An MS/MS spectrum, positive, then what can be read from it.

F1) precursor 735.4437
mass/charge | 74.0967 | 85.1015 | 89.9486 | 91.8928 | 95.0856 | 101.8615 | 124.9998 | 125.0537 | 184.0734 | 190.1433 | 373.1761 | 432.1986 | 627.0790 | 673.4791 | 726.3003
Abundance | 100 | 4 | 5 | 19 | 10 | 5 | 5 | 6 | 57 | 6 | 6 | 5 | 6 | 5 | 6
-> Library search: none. Tentative formulas, best first: C39H63N2O11+ (54% of fragment height). Small ions: 95.0856 C7H11+, 74.0967 C4H12N+. tR 6.8 min.

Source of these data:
Source: Homo sapiens
Mass spectrometer: Q Exactive
Material: human milk
Accession: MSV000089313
